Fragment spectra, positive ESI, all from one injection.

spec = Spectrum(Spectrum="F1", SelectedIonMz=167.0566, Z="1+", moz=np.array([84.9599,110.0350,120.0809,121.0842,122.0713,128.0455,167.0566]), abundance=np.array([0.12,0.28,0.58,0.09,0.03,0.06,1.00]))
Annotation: Ion formula probably C6H7N4O2+. Eluted at 0.7 min.

spec = Spectrum(Spectrum="F2", SelectedIonMz=125.0962, Z="1+", moz=np.array([55.0184,55.0548,56.9653,69.0339,69.0702,79.0181,79.0544,81.0701,83.0493,83.0857,84.9598,91.0543,97.0285,97.0649,97.1012,102.9703,105.0699,107.0492,107.0856,108.0444,109.0650,120.9809,125.0962]), abundance=np.array([0.09,0.33,0.14,0.20,0.11,0.08,0.25,0.16,0.36,0.09,1.00,0.05,0.05,0.17,0.05,0.26,0.04,0.04,0.53,0.09,0.05,0.12,0.50]), label=["C3H3O+","C4H7+","","C4H5O+","C5H9+","","C6H7+","C6H9+","C5H7O+","C6H11+","","C7H7+","","C6H9O+","C7H13+","","","","C8H11+","","C7H9O+","","C8H13O+ precursor"])
Annotation: Ion C8H13O+, likely [M+H]+ of C8H12O; structure open. Eluted at 0.8 min.
Structure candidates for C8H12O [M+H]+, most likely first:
  3,5-Dimethyl-2-cyclohexen-1-one, CC1=CC(=O)CC(C)C1, p=0.04
  3,4-dimethylcyclohex-2-en-1-one, CC1=CC(=O)CCC1C, p=0.04
  2,5-dimethylcyclohex-2-en-1-one, CC1=CCC(C)CC1=O, p=0.04
  something else, p=0.88

spec = Spectrum(Spectrum="F3", SelectedIonMz=302.2067, Z="1+", moz=np.array([70.0655,72.0811,84.0445,84.0810,86.0966,98.0601,102.0914,112.0758,114.0663,116.0707,123.0442,128.0707,129.1023,130.0863,140.0708,147.1129,151.0392,157.0973,159.1129,171.0332,185.1650,189.0434,189.1236,200.1279,203.1393,207.0529,213.1599,227.1047,227.1393,283.1286,284.1325,302.2074]), abundance=np.array([0.18,0.57,0.05,0.48,1.00,0.05,0.09,0.38,0.10,0.33,0.04,0.16,0.12,0.27,0.09,0.05,0.13,0.07,0.09,0.07,0.60,0.15,0.05,0.13,0.09,0.05,0.19,0.04,0.18,0.14,0.04,0.61]), label=["C4H8N+","C4H10N+","C4H6NO+","C5H10N+","C5H12N+","C5H8NO+","C5H12NO+","C6H10NO+","C4H8N3O+","C5H10NO2+","C7H7O2+","C6H10NO2+","C6H13N2O+","C6H12NO2+","C7H10NO2+","C6H15N2O2+","C8H7O3+","C7H13N2O2+","C7H15N2O2+","","C10H21N2O+","","C8H17N2O3+","C10H18NO3+","C9H19N2O3+","","C11H21N2O2+","","C11H19N2O3+","","","C14H28N3O4+ precursor"])
Annotation: Ion formula probably C14H28N3O4+. Eluted at 0.6 min.
Structure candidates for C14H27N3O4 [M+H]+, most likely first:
  Leu-Val-Ala, CC(C)CC(N)C(=O)NC(C(=O)NC(C)C(=O)O)C(C)C, p=0.08
  Leu-Ala-Val, CC(C)CC(N)C(=O)NC(C)C(=O)NC(C(=O)O)C(C)C, p=0.08
  Ile-Val-Ala, CCC(C)C(N)C(=O)NC(C(=O)NC(C)C(=O)O)C(C)C, p=0.06
  Val-Leu-Ala, CC(C)CC(NC(=O)C(N)C(C)C)C(=O)NC(C)C(=O)O, p=0.06
  Val-Ile-Ala, CCC(C)C(NC(=O)C(N)C(C)C)C(=O)NC(C)C(=O)O, p=0.06
  something else, p=0.66

spec = Spectrum(Spectrum="F4", SelectedIonMz=313.1862, Z="1+", moz=np.array([84.0809,114.0663,130.0863,180.1133,182.1288,197.1401,198.1238,243.1452,267.1815,295.1760,313.1860]), abundance=np.array([0.12,0.09,0.05,1.00,0.07,0.10,0.28,0.79,0.10,0.10,0.71]), label=["C5H10N+","C4H8N3O+","C6H12NO2+","C9H14N3O+","C9H16N3O+","C9H17N4O+","C9H16N3O2+","C10H19N4O3+","C13H23N4O2+","C14H23N4O3+","C14H25N4O4+ precursor"])
Annotation: Ion C14H25N4O4+, likely [M+H]+ of C14H24N4O4; structure open. Likely class: Carboxylic acids and derivatives. Eluted at 0.6 min.

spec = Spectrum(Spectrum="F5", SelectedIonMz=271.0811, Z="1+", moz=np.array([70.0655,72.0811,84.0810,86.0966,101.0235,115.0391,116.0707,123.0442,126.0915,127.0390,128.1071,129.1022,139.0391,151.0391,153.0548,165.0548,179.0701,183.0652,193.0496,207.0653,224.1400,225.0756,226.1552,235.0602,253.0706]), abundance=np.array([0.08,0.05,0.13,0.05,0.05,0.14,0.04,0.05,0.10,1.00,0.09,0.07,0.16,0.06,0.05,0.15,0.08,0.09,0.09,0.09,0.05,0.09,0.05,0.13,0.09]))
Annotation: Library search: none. No confident formula. Neutral losses: 2 H2O to 235.0602, C5H8O4 to 139.0391. By mass alone: 115.0391 C5H7O3+, 84.0810 C5H10N+, 70.0655 C4H8N+. Eluted at 0.6 min.

spec = Spectrum(Spectrum="F6", SelectedIonMz=231.1703, Z="1+", moz=np.array([72.0811,84.0810,86.0966,129.1023,130.0863,132.1020,147.1129,166.1228,184.0429,184.1333,185.1371,185.1639,231.1703]), abundance=np.array([0.78,0.19,1.00,0.17,0.09,0.06,0.06,0.15,0.05,0.47,0.11,0.04,0.14]), label=["C4H10N+","C5H10N+","C5H12N+","C6H13N2O+","C6H12NO2+","C6H14NO2+","C6H15N2O2+","C10H16NO+","","C10H18NO2+","","C10H21N2O+","C11H23N2O3+ precursor"])
Annotation: Tentatively ValylIsoleucine, CCC(C)C(NC(=O)C(N)C(C)C)C(=O)O or a related isomer (C11H22N2O3, [M+H]+). Eluted at 0.7 min.

spec = Spectrum(Spectrum="F7", SelectedIonMz=325.1776, Z="1+", moz=np.array([70.0655,72.0811,81.0338,84.0810,85.0286,85.0650,86.0966,88.0758,108.0444,110.0714,111.0442,114.0663,116.0707,120.0809,126.0552,127.0392,128.0708,129.1024,130.0864,140.0812,156.0770,162.0229,163.0616,164.0649,180.0746,180.0877,183.1490,186.0584,200.1275,211.1444,213.1234,218.1176,307.1271,307.1641,309.1200,325.1755]), abundance=np.array([0.41,0.16,0.05,0.73,0.05,0.06,0.13,0.05,0.07,0.08,0.07,0.12,0.14,0.10,0.14,0.06,0.05,0.07,0.48,0.05,0.05,0.05,0.84,0.11,0.06,0.05,0.07,0.05,0.07,0.09,0.19,0.06,0.09,0.07,0.05,1.00]), label=["C4H8N+","C4H10N+","C5H5O+","C5H10N+","C4H5O2+","C5H9O+","C5H12N+","C4H10NO+","C6H6NO+","","C6H7O2+","","C5H10NO2+","C8H10N+","C6H8NO2+","C6H7O3+","C6H10NO2+","C6H13N2O+","C6H12NO2+","","","","","","","C6H14NO5+","C10H19N2O+","","C10H18NO3+","C11H19N2O2+","C10H17N2O3+","C13H16NO2+","","C16H23N2O4+","","C16H25N2O5+ precursor"])
Annotation: Ion formula probably C16H25N2O5+. A better scan would help confirm this. Eluted at 0.7 min.

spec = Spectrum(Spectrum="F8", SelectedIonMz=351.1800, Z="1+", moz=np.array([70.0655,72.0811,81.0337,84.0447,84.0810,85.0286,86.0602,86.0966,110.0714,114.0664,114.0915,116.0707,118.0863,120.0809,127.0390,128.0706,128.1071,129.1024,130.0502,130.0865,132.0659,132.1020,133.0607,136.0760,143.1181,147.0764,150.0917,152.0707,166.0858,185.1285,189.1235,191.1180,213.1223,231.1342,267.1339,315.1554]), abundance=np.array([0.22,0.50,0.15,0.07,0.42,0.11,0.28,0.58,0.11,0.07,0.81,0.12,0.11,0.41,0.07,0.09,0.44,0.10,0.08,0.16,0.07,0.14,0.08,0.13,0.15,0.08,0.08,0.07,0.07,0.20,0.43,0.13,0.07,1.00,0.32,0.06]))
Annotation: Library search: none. No confident formula. By mass alone: 150.0917 C9H12NO+, 147.0764 C5H11N2O3+, 132.0659 C5H10NO3+, 130.0502 C5H8NO3+, 120.0809 C8H10N+, 118.0863 C5H12NO2+, 116.0707 C5H10NO2+, 86.0966 C5H12N+, 86.0602 C4H8NO+, 85.0286 C4H5O2+, 84.0810 C5H10N+, 84.0447 C4H6NO+, 72.0811 C4H10N+, 70.0655 C4H8N+. Commonly read as 120.0809 (phenylalanine immonium), 86.0966 (leucine or isoleucine immonium), 84.0810 (lysine or pipecolate immonium), though other structures fit. Eluted at 0.6 min.

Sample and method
Species: Homo sapiens
Mass spectrometer: Q Exactive
Material: feces
Method: C18 positive ESI, Q Exactive
Clinical group: healthy
Extract: ethanol-water (9:1)
Study: Amerindians UrbanizationGradient
Keywords: feces, urine, skin, urban
